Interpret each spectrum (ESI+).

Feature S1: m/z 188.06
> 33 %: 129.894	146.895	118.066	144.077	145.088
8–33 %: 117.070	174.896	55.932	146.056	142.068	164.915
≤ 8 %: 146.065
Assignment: Likely inorganic or metal-containing ion. A better scan would help confirm this. Estimated probability 0.78. Elutes at 6.9 min.

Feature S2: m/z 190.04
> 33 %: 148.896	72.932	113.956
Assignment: Likely inorganic or metal-containing ion. A better scan would help confirm this. Estimated probability 0.78. Elutes at 6.9 min.

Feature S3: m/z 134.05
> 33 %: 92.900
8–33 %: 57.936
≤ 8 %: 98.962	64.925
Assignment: Likely inorganic or metal-containing ion. Estimated probability 0.80. Elutes at 6.9 min.

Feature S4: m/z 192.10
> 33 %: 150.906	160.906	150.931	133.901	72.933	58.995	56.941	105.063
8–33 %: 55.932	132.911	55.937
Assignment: Likely inorganic or metal-containing ion. A better scan would help confirm this. Estimated probability 0.78. Elutes at 6.9 min.

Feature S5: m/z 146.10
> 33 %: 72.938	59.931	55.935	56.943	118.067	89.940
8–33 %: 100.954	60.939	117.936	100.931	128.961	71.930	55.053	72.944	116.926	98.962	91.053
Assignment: Likely inorganic or metal-containing ion. Estimated probability 0.80. Elutes at 6.9 min.

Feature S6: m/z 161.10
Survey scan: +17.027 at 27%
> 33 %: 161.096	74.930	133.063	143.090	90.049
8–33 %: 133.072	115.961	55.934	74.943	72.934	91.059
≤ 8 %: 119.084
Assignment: Likely inorganic or metal-containing ion. A better scan would help confirm this. Estimated probability 0.78. Elutes at 6.9 min.

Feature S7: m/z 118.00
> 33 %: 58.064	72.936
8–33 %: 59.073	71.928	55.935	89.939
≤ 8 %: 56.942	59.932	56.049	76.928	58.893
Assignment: Likely inorganic or metal-containing ion. Estimated probability 0.80. Elutes at 6.9 min.

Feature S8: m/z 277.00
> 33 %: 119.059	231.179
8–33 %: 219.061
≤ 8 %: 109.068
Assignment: Likely inorganic or metal-containing ion. A better scan would help confirm this. Estimated probability 0.78. Elutes at 6.9 min.

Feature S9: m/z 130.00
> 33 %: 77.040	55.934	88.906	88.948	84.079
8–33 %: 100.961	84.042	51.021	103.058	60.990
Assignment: Likely inorganic or metal-containing ion. A better scan would help confirm this. Estimated probability 0.78. Elutes at 6.9 min.

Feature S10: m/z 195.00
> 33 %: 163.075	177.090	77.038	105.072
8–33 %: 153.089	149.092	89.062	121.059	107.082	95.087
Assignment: Formula: undetermined. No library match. Elutes at 6.9 min.

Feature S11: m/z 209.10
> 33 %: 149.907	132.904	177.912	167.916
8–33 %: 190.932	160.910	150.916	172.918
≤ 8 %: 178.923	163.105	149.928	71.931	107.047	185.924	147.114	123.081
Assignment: Likely inorganic or metal-containing ion. Estimated probability 0.80. Elutes at 6.9 min.

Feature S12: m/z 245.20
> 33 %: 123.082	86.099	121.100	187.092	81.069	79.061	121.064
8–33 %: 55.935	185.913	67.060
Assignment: Likely inorganic or metal-containing ion. A better scan would help confirm this. Estimated probability 0.78. Elutes at 6.9 min.

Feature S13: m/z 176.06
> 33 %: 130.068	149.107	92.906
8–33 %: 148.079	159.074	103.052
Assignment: Likely inorganic or metal-containing ion. A better scan would help confirm this. Estimated probability 0.78. Elutes at 6.9 min.

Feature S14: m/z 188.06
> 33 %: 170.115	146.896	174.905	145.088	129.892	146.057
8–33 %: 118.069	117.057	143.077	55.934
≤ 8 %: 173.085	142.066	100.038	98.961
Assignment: Likely inorganic or metal-containing ion. A better scan would help confirm this. Estimated probability 0.78. Elutes at 6.9 min.

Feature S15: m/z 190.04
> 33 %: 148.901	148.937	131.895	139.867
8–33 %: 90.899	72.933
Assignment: Likely inorganic or metal-containing ion. Estimated probability 0.80. Elutes at 6.9 min.

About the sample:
Species: Mus musculus
Mass spectrometer: ABI Sciex 5600 TripleTOF
Study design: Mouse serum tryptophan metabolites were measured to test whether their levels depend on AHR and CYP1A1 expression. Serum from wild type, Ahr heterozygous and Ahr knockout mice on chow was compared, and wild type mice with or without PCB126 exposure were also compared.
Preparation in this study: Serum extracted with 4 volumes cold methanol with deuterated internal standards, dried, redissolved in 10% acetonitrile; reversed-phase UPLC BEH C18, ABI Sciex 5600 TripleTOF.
Genotype: wild type
Treatment: none (chow diet)
Material: serum
Run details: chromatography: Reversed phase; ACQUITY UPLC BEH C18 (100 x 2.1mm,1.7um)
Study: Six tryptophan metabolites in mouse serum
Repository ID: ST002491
